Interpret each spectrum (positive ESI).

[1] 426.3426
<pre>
85.101/0.18 (C6H13+)
89.060/1.00 (C4H9O2+)
107.070/0.03
117.091/0.03
133.086/0.49 (C6H13O3+)
177.113/0.13 (C8H17O4+)
215.201/0.11 (C13H27O2+)
259.227/0.05
283.175/0.13 (C12H27O7+ loss of C9H21N)
344.135/0.04
385.199/0.05
390.299/0.06
409.315/0.19
</pre>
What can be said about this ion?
[M+NH4]+ of C21H44O7; best candidate, uncertain: CCCCCCCCCOCCOCCOCCOCCOCCOCCO. Class: Organooxygen compounds. (p = 0.64). RT 10.1 min.
Ranked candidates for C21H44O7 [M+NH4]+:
- CCCCCCCCCOCCOCCOCCOCCOCCOCCO 0.64
- not listed 0.36

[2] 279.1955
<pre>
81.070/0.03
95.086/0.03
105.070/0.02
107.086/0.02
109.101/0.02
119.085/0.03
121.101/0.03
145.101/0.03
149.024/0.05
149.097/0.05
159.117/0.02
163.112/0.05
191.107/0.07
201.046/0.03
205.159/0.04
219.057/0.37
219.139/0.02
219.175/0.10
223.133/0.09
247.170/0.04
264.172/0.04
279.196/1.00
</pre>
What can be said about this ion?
Tentative composition C17H27O3+. RT 10.1 min.

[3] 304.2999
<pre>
91.054/0.48 (C7H7+)
212.237/0.27 (C14H30N+ loss of C7H8)
304.300/1.00 (C21H38N+ (precursor))
</pre>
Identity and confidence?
Benzododecinium, CCCCCCCCCCCC[N+](C)(C)Cc1ccccc1 or a close isomer (C21H38N, [M]+). Class: Benzene and substituted derivatives. (p = 0.97). RT 10.1 min.
Ranked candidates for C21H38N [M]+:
- Benzododecinium, CCCCCCCCCCCC[N+](C)(C)Cc1ccccc1 0.97
- not listed 0.03

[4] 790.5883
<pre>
99.080/0.11 (C6H11O+)
101.096/0.07 (C6H13O+)
115.075/0.23 (C6H11O2+)
117.091/1.00 (C6H13O2+)
175.133/0.48 (C9H19O3+)
185.178/0.06
233.176/0.11 (C12H25O4+)
282.210/0.07
514.335/0.06
601.893/0.07
772.401/0.07
</pre>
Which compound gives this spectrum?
[M+NH4]+ of C39H80O14, probably CC(O)COC(C)COC(C)COC(C)COC(C)COC(C)COC(C)COC(C)COC(C)COC(C)COC(C)COC(C)COC(C)CO. (p = 0.74). RT 10.1 min.
Ranked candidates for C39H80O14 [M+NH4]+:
- CC(O)COC(C)COC(C)COC(C)COC(C)COC(C)COC(C)COC(C)COC(C)COC(C)COC(C)COC(C)COC(C)CO 0.74
- not listed 0.26

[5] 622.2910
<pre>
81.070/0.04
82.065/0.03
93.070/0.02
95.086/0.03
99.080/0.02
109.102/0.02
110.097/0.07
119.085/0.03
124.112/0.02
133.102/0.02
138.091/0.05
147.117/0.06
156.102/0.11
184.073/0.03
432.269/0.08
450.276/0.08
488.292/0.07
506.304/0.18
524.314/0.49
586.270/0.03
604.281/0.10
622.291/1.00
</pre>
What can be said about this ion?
Losses from the precursor: H2O to 604.281, H3PO4 to 524.314. Fragments with one fitting formula: 156.102 C8H14NO2+, 147.117 C11H15+, 138.091 C8H12NO+, 119.085 C9H11+, 110.097 C7H12N+, 95.086 C7H11+, 82.065 C5H8N+, 81.070 C6H9+. Formula candidates: C33H46NNaO7P+, score 0.25. RT 10.2 min.

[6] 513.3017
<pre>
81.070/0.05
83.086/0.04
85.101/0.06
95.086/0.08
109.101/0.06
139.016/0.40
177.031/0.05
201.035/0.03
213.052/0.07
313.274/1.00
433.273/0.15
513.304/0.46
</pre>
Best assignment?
Fragments with one fitting formula: 109.101 C8H13+, 95.086 C7H11+, 85.101 C6H13+, 81.070 C6H9+. RT 10.3 min.

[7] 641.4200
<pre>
105.070/0.38 (C8H9+)
107.086/0.52 (C8H11+)
119.086/0.47 (C9H11+)
121.101/0.57 (C9H13+)
133.101/0.38 (C10H13+)
143.086/0.29 (C11H11+)
145.101/0.38 (C11H13+)
147.081/0.26 (C10H11O+)
149.096/0.39 (C10H13O+)
151.076/0.25 (C9H11O2+)
157.101/0.56 (C12H13+)
159.117/0.39 (C12H15+)
165.091/0.52 (C10H13O2+)
169.101/0.26 (C13H13+)
171.117/0.34 (C13H15+)
183.117/0.35 (C14H15+)
195.117/0.24 (C15H15+)
203.143/0.48 (C14H19O+)
215.144/0.44 (C15H19O+)
221.154/0.57 (C14H21O2+)
549.358/1.00 (C35H49O5+ loss of C7H8)
641.424/0.71 (C42H57O5+ (precursor))
</pre>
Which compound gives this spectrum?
Ion formula C42H57O5+; adduct and structure open. (p = 0.95). RT 10.3 min.
Ranked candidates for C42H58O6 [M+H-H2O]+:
- Fucoxanthin, CC(=O)OC1CC(C)(C)C(=C=CC(C)=CC=CC(C)=CC=CC=C(C)C=CC=C(C)C(=O)CC23OC2(C)CC(O)CC3(C)C)C(C)(O)C1 0.23
- not listed 0.77

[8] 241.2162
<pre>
79.054/0.03 (C6H7+ loss of C9H22O2)
81.070/0.25 (C6H9+ loss of C9H20O2)
83.086/0.14 (C6H11+ loss of C9H18O2)
85.065/0.03 (C5H9O+ loss of C10H20O)
93.070/0.10 (C7H9+ loss of C8H20O2)
95.086/0.27 (C7H11+ loss of C8H18O2)
97.101/0.11 (C7H13+ loss of C8H16O2)
107.086/0.10 (C8H11+ loss of C7H18O2)
109.101/0.29 (C8H13+ loss of C7H16O2)
111.117/0.02 (C8H15+ loss of C7H14O2)
119.086/0.02 (C9H11+ loss of C6H18O2)
121.101/0.13 (C9H13+ loss of C6H16O2)
123.117/0.21 (C9H15+ loss of C6H14O2)
135.117/0.12
137.132/0.03 (C10H17+ loss of C5H12O2)
149.133/0.12
163.148/0.04 (C12H19+ loss of C3H10O2)
195.117/0.03
200.201/0.13
205.194/0.06
223.113/0.03
241.216/1.00 (C15H29O2+ (precursor))
</pre>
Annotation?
Likely formula C15H28O2 ([M+H]+, ion C15H29O2+). (p = 0.88). RT 10.3 min.

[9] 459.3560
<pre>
81.070/0.11 (C6H9+)
83.086/0.07 (C6H11+)
93.070/0.10 (C7H9+)
95.049/0.08 (C6H7O+)
95.086/0.12 (C7H11+)
97.101/0.06 (C7H13+)
105.070/0.06 (C8H9+)
107.086/0.14 (C8H11+)
109.101/0.11 (C8H13+)
119.086/0.08 (C9H11+)
121.065/0.07 (C8H9O+)
121.101/0.14 (C9H13+)
123.117/0.06 (C9H15+)
133.101/0.10 (C10H13+)
135.117/0.07 (C10H15+)
145.102/0.09 (C11H13+)
147.081/0.06 (C10H11O+)
147.117/0.08 (C11H15+)
159.117/0.07 (C12H15+)
173.133/0.06 (C13H17+)
175.112/0.07 (C12H15O+)
459.357/1.00 (C26H48N2NaO3+ (precursor))
</pre>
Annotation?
Tentative composition C26H48N2NaO3+. This ion alone may not settle the call. (p = 0.88). RT 10.3 min.

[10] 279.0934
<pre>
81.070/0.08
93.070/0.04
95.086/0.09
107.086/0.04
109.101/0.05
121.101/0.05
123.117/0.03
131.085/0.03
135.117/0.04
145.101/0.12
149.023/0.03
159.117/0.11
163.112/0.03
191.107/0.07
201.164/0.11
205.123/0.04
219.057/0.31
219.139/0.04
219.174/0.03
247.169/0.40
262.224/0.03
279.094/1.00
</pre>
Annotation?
Ion formula C18H16OP+; adduct and structure open. RT 10.3 min.

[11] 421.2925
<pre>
81.070/0.02 (C6H9+)
85.065/0.02 (C5H9O+)
95.086/0.02 (C7H11+)
97.065/0.01 (C6H9O+)
105.070/0.02 (C8H9+)
107.086/0.02 (C8H11+)
109.101/0.03 (C8H13+)
111.081/0.01 (C7H11O+)
119.086/0.02 (C9H11+)
121.101/0.01 (C9H13+)
135.081/0.01 (C9H11O+)
135.117/0.01 (C10H15+)
145.101/0.02 (C11H13+)
159.117/0.01 (C12H15+)
171.117/0.01 (C13H15+)
173.096/0.01 (C12H13O+)
177.090/0.01 (C9H14NaO2+)
191.107/0.01 (C12H15O2+)
195.117/0.01 (C15H15+)
205.122/0.02 (C13H17O2+)
377.267/0.19 (C21H38NaO4+ loss of C2H4O)
421.293/1.00 (C23H42NaO5+ (precursor))
</pre>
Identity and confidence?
Tentative composition C23H42NaO5+. This ion alone may not settle the call. (p = 0.70). RT 10.3 min.

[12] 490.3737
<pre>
86.097/0.04
104.107/1.00 (C5H14NO+)
132.102/0.20 (C6H14NO2+)
490.374/0.95 (C26H52NO7+ (precursor))
</pre>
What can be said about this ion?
Likely LDGCC 16:0, CCCCCCCCCCCCCCCC(=O)OCC(O)COC(OCC[N+](C)(C)C)C(=O)[O-] or a close isomer (C26H51NO7, [M+H]+). (p = 0.84). RT 10.4 min.
Ranked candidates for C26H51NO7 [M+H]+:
- LDGCC 16:0, CCCCCCCCCCCCCCCC(=O)OCC(O)COC(OCC[N+](C)(C)C)C(=O)[O-] 0.84
- not listed 0.16

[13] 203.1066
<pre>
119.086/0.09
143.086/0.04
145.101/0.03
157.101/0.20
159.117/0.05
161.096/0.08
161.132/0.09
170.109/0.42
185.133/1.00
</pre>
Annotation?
Ion formula C13H15O2+; adduct and structure open. RT 10.4 min.

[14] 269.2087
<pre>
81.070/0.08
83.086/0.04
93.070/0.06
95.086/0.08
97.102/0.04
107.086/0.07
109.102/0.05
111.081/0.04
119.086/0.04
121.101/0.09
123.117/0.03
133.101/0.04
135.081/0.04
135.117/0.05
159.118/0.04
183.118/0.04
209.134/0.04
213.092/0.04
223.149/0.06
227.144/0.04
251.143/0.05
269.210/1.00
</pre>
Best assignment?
Tentative composition C14H30NaO3+. This ion alone may not settle the call. RT 10.4 min.

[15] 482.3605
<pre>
86.097/0.10 (C5H12N+)
104.107/1.00 (C5H14NO+)
125.000/0.06 (C2H6O4P+)
184.073/0.13 (C5H15NO4P+)
482.361/0.17 (C24H53NO6P+ (precursor))
</pre>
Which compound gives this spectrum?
Probably LPC O-16:0, C24H52NO6P, as [M+H]+. (p = 0.84). RT 10.4 min.

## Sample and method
Source given for the study: environmental samples
Acquired on: Q Exactive
This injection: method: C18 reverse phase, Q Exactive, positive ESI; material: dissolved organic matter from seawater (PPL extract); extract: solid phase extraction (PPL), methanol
Data set: Lab ETNP 2017 and 2018
